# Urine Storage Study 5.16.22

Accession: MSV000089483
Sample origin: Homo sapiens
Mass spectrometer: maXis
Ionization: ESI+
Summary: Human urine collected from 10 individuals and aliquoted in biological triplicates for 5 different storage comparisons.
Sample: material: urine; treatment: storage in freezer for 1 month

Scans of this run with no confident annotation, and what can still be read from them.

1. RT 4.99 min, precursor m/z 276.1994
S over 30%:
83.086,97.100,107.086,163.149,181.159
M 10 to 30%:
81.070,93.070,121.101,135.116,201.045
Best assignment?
Small ions: 97.100 C7H13+, 83.086 C6H11+.

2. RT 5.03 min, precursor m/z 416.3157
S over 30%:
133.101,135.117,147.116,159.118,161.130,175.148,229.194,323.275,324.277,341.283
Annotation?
[M+H-H2O]+ of C26H43NO4; probably Glycolithocholic acid, CC(CCC(=O)NCC(=O)O)C1CCC2C3CCC4CC(O)CCC4(C)C3CCC12C or a near isomer. (p = 0.89).
Candidates, with the chance of each: Glycolithocholic acid, CC(CCC(=O)NCC(=O)O)C1CCC2C3CCC4CC(O)CCC4(C)C3CCC12C as [M+H-H2O]+: 31%; CC(CCC(=O)NCC(=O)O)C1CCC2C3CCC4CC=CCC4(C)C3CCC12C as [M+H]+ (in silico): 3%; none of these: 66%
Peak assignments: 341.283 C24H37O+ (C2H5NO2 lost); 323.275 C24H35+ (C2H7NO3 lost); 229.194 C17H25+ (C9H17NO3 lost); 175.148 C13H19+; 147.116 C11H15+; 135.117 C10H15+; 133.101 C10H13+

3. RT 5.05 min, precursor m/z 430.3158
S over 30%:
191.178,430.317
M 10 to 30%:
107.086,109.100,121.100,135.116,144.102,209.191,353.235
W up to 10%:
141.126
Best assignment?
Ion C23H44NO6+, likely [M+H]+ of C23H43NO6; structure open. Class: Fatty Acyls. (p = 0.71).
Peak assignments: 430.317 C23H44NO6+ precursor; 191.178 C14H23+; 144.102 C7H14NO2+; 141.126 C9H17O+; 135.116 C10H15+; 121.100 C9H13+; 109.100 C8H13+; 107.086 C8H11+

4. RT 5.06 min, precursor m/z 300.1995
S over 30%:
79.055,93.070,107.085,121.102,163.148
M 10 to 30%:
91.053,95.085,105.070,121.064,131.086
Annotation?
Best ion formula, uncertain: C16H30NO2S+. (p = 0.65).
Peak assignments: 163.148 C12H19+ (C4H11NO2S lost); 131.086 C10H11+ (C6H19NO2S lost); 121.102 C9H13+ (C7H17NO2S lost); 121.064 C8H9O+ (C8H21NOS lost); 107.085 C8H11+ (C8H19NO2S lost); 105.070 C8H9+ (C8H21NO2S lost); 95.085 C7H11+; 93.070 C7H9+; 91.053 C7H7+; 79.055 C6H7+

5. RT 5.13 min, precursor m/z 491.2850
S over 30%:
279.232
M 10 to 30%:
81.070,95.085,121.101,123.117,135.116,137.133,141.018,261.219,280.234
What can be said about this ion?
Ion C24H43O10+, likely [M+H]+ of C24H42O10; structure open. Class: Fatty Acyls. (p = 0.83).
Candidates for C24H42O10 [M+H]+, with the chance of each: 9-Hydroxy-10-O-glucuronoside-12Z-octadecenoate, CCCCCC=CCC(OC1OC(C(=O)O)C(O)C(O)C1O)C(O)CCCCCCCC(=O)O: 10%; 12-Hydroxy-13-O-glucuronoside-octadec-9Z-enoate, CCCCCC(O)C(CC=CCCCCCCCC(=O)O)OC1OC(C(=O)O)C(O)C(O)C1O: 8%; 12-O-Glucuronoside-13-hydroxyoctadec-9Z-enoate, CCCCCC(OC1OC(C(=O)O)C(O)C(O)C1O)C(O)CC=CCCCCCCCC(=O)O: 8%; none of these: 74%
Peak assignments: 279.232 C18H31O2+; 141.018 C6H5O4+; 137.133 C10H17+; 135.116 C10H15+; 123.117 C9H15+; 121.101 C9H13+; 95.085 C7H11+; 81.070 C6H9+

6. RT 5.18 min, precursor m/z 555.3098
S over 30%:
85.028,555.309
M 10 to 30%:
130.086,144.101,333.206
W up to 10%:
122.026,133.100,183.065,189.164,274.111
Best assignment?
Small ions: 133.100 C10H13+, 85.028 C4H5O2+. Candidate ion formulas, none certain: C28H47N2O7S+ 0.20.

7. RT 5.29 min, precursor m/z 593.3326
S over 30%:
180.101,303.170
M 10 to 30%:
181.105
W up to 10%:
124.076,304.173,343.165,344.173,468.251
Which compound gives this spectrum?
Tentatively Urobilinogen, CCC1=C(C)C(Cc2[nH]c(Cc3[nH]c(CC4NC(=O)C(C)=C4CC)c(C)c3CCC(=O)O)c(CCC(=O)O)c2C)NC1=O (C33H44N4O6, [M+H]+). (p = 0.65).
Candidates for C33H44N4O6 [M+H]+, with the chance of each: Urobilinogen, CCC1=C(C)C(Cc2[nH]c(Cc3[nH]c(CC4NC(=O)C(C)=C4CC)c(C)c3CCC(=O)O)c(CCC(=O)O)c2C)NC1=O: 65%; CCC1=C(C)C(Cc2[nH]c(Cc3[nH]c(CC4NC(=O)C(CC)=C4C)c(C)c3CCC(=O)O)c(CCC(=O)O)c2C)NC1=O: 6%; none of these: 29%
Peak assignments: 343.165 C19H23N2O4+; 303.170 C17H23N2O3+; 180.101 C10H14NO2+; 124.076 C7H10NO+

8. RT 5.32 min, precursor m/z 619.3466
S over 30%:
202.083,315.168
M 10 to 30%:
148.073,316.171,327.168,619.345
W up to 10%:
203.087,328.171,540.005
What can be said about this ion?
[M+Na]+ of C33H48N4O6, probably Stercobilinogen, CCC1C(=O)NC(Cc2[nH]c(Cc3[nH]c(CC4NC(=O)C(C)C4CC)c(C)c3CCC(=O)O)c(CCC(=O)O)c2C)C1C. (p = 0.71).
Candidates for C33H48N4O6 [M+Na]+, with the chance of each: Stercobilinogen, CCC1C(=O)NC(Cc2[nH]c(Cc3[nH]c(CC4NC(=O)C(C)C4CC)c(C)c3CCC(=O)O)c(CCC(=O)O)c2C)C1C: 71%; none of these: 29%
Peak assignments: 619.345 C33H48N4NaO6+ precursor; 327.168 C17H24N2NaO3+; 202.083 C10H13NNaO2+; 148.073 C7H11NNaO+

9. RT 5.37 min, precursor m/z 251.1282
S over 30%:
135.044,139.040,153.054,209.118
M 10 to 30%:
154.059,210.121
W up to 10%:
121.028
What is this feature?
Ion C14H19O4+, likely [M+H]+ of C14H18O4; structure open. (p = 0.79).
Peak assignments: 209.118 C12H17O3+ (C2H2O lost); 153.054 C8H9O3+ (C6H10O lost); 139.040 C7H7O3+ (C7H12O lost); 135.044 C8H7O2+ (C6H12O2 lost); 121.028 C7H5O2+ (C7H14O2 lost)

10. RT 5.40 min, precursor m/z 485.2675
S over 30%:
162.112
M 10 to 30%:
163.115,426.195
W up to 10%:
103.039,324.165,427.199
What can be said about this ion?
Small ions: 162.112 C7H16NO3+. Candidate ion formulas, none certain: C24H41N2O6S+ 0.10.

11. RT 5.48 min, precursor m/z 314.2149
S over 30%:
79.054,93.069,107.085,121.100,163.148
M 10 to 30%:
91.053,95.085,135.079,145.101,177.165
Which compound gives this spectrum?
Best ion formula, uncertain: C17H32NO2S+. (p = 0.78).
Peak assignments: 163.148 C12H19+ (C5H13NO2S lost); 145.101 C11H13+ (C6H19NO2S lost); 121.100 C9H13+ (C8H19NO2S lost); 107.085 C8H11+; 95.085 C7H11+; 93.069 C7H9+; 91.053 C7H7+; 79.054 C6H7+

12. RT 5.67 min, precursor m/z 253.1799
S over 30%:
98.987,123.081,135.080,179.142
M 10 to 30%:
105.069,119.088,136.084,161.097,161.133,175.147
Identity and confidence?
Ion C15H25O3+, likely [M+H]+ of C15H24O3; structure open. This scan alone may not settle the call. (p = 0.90).
Peak assignments: 179.142 C12H19O+ (C3H6O2 lost); 175.147 C13H19+ (C2H6O3 lost); 135.080 C9H11O+ (C6H14O2 lost); 123.081 C8H11O+ (C7H14O2 lost); 105.069 C8H9+ (C7H16O3 lost)

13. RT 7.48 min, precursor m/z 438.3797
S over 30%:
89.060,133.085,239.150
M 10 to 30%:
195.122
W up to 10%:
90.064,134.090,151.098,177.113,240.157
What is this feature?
Ion C23H52NO6+, likely [M+NH4]+ of C23H48O6; structure open. Class: Organooxygen compounds. This scan alone may not settle the call. (p = 0.83).
Candidates for C23H48O6 [M+NH4]+, with the chance of each: 2-[2-[2-[2-(2-tridecoxyethoxy)ethoxy]ethoxy]ethoxy]ethanol, CCCCCCCCCCCCCOCCOCCOCCOCCOCCO: 17%; CCCCCCCCCCCC(C)OCCOCCOCCOCCOCCO (in silico): 9%; none of these: 74%
Peak assignments: 239.150 C10H23O6+ (C13H29N lost); 195.122 C8H19O5+

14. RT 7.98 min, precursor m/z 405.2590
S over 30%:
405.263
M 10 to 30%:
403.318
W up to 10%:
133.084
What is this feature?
Best ion formula, uncertain: C22H38NaO5+. This scan alone may not settle the call.

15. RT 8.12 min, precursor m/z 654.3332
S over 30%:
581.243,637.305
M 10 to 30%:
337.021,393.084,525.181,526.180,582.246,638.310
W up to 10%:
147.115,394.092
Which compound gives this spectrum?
Best ion formula, uncertain: C33H54NO8P2+. This spectrum alone may not be enough to confirm it. (p = 0.55).
Candidates for C33H50O8P2 [M+NH4]+, with the chance of each: CC(C)(C)c1ccc(OP2(=O)OCC3(CO2)COP(=O)(Oc2ccc(C(C)(C)C)cc2C(C)(C)C)OC3)c(C(C)(C)C)c1: 30%; none of these: 70%
Peak assignments: 637.305 C33H51O8P2+ (NH3 lost); 581.243 C29H43O8P2+ (C4H11N lost); 525.181 C25H35O8P2+ (C8H19N lost); 393.084 C15H23O8P2+

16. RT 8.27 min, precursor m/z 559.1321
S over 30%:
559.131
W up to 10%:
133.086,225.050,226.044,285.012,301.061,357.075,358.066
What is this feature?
Reads as siloxane background ion. This scan alone may not settle the call. (p = 0.93)

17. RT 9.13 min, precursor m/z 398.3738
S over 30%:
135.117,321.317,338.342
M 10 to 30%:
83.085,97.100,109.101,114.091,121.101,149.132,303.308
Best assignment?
Small ions: 149.132 C11H17+, 135.117 C10H15+, 121.101 C9H13+, 109.101 C8H13+, 97.100 C7H13+, 83.085 C6H11+.

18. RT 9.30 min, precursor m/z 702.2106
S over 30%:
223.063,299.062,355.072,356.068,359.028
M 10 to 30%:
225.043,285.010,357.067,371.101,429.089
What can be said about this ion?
Reads as siloxane background ion. (p = 0.95)

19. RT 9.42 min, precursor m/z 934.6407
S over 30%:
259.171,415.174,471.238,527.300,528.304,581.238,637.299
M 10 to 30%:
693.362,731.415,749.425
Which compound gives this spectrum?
Tentatively CC(C)(C)c1cc(CCC(=O)OCC(CO)(COC(=O)CCc2cc(C(C)(C)C)c(O)c(C(C)(C)C)c2)COC(=O)CCc2cc(C(C)(C)C)c(O)c(C(C)(C)C)c2)cc(C(C)(C)C)c1O (C56H84O10, [M+NH4]+). This scan alone may not settle the call. (p = 0.64).
Candidates for C56H84O10 [M+NH4]+, with the chance of each: CC(C)(C)c1cc(CCC(=O)OCC(CO)(COC(=O)CCc2cc(C(C)(C)C)c(O)c(C(C)(C)C)c2)COC(=O)CCc2cc(C(C)(C)C)c(O)c(C(C)(C)C)c2)cc(C(C)(C)C)c1O: 64%; none of these: 36%
Peak assignments: 749.425 C44H61O10+ (C12H27N lost); 693.362 C40H53O10+; 637.299 C36H45O10+; 581.238 C32H37O10+; 527.300 C31H43O7+; 471.238 C27H35O7+; 415.174 C23H27O7+

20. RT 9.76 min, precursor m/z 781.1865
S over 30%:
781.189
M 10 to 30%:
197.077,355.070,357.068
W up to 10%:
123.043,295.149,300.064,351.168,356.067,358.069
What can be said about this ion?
Reads as siloxane background ion. This scan alone may not settle the call. (p = 0.93)

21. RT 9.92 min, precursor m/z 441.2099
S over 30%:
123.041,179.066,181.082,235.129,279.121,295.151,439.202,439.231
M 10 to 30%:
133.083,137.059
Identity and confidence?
Losses from the precursor: C6H10O4 to 295.151.

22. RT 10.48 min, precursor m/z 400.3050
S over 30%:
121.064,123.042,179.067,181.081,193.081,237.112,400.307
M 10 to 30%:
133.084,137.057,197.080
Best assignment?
Best ion formula, uncertain: C22H42NO5+. This scan alone may not settle the call.

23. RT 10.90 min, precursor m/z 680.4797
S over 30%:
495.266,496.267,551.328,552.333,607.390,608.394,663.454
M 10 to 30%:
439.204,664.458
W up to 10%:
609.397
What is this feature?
[M+NH4]+ of C42H63O4P, probably Tris(2,4-di-tert-butylphenyl)phosphate, CC(C)(C)c1ccc(OP(=O)(Oc2ccc(C(C)(C)C)cc2C(C)(C)C)Oc2ccc(C(C)(C)C)cc2C(C)(C)C)c(C(C)(C)C)c1. Class: Organic phosphoric acids and derivatives. (p = 0.80).
Candidates for C42H63O4P [M+NH4]+, with the chance of each: Tris(2,4-di-tert-butylphenyl)phosphate, CC(C)(C)c1ccc(OP(=O)(Oc2ccc(C(C)(C)C)cc2C(C)(C)C)Oc2ccc(C(C)(C)C)cc2C(C)(C)C)c(C(C)(C)C)c1: 80%; none of these: 20%
Peak assignments: 663.454 C42H64O4P+ (NH3 lost); 607.390 C38H56O4P+ (C4H11N lost); 551.328 C34H48O4P+ (C8H19N lost); 495.266 C30H40O4P+ (C12H27N lost); 439.204 C26H32O4P+

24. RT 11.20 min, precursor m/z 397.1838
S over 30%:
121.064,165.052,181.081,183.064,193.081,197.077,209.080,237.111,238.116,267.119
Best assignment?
Best ion formula, uncertain: C18H30NaO8+. This scan alone may not settle the call. (p = 0.70).
Candidates for C18H30O8 [M+Na]+, with the chance of each: tetraethyl hexane-1,1,6,6-tetracarboxylate, CCOC(=O)C(CCCCC(C(=O)OCC)C(=O)OCC)C(=O)OCC: 27%; none of these: 73%
Peak assignments: 267.119 C12H20NaO5+ (C6H10O3 lost); 237.111 C13H17O4+ (C5H13NaO4 lost); 209.080 C11H13O4+ (C7H17NaO4 lost); 197.077 C8H14NaO4+; 183.064 C9H11O4+; 165.052 C7H10NaO3+; 121.064 C8H9O+

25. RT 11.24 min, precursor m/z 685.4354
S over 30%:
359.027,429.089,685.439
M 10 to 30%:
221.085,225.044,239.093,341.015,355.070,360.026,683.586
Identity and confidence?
Reads as siloxane background ion. This scan alone may not settle the call. (p = 0.93)

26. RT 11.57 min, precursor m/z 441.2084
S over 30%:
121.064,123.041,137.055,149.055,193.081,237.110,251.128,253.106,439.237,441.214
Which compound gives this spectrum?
Ion C20H34NaO9+, likely [M+Na]+ of C20H34O9; structure open. This scan alone may not settle the call. (p = 0.77).
Peak assignments: 441.214 C20H34NaO9+ precursor; 253.106 C13H17O5+ (C7H17NaO4 lost); 251.128 C14H19O4+ (C6H15NaO5 lost); 237.110 C11H18NaO4+; 123.041 C5H8NaO2+; 121.064 C8H9O+

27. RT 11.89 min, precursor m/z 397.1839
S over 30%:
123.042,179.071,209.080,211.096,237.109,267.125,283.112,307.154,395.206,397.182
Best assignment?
Ion C18H30NaO8+, likely [M+Na]+ of C18H30O8; structure open. (p = 0.88).
Peak assignments: 397.182 C18H30NaO8+ precursor; 307.154 C17H23O5+ (CH7NaO3 lost); 237.109 C11H18NaO4+ (C7H12O4 lost); 211.096 C11H15O4+ (C7H15NaO4 lost); 209.080 C11H13O4+ (C7H17NaO4 lost); 123.042 C5H8NaO2+

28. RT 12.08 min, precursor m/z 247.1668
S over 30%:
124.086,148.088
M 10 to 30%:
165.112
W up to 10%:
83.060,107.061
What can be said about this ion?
Best ion formula, uncertain: C12H19N6+. (p = 0.74).
Peak assignments: 124.086 C6H10N3+ (C6H9N3 lost); 83.060 C4H7N2+ (C8H12N4 lost)

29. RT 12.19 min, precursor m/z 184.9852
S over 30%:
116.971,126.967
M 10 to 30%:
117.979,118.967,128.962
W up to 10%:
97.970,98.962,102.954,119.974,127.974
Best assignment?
Reads as inorganic or metal-containing ion. (p = 0.80)

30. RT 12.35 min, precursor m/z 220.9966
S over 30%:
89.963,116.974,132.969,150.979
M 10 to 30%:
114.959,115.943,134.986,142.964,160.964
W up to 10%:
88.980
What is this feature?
Reads as inorganic or metal-containing ion. (p = 0.80)
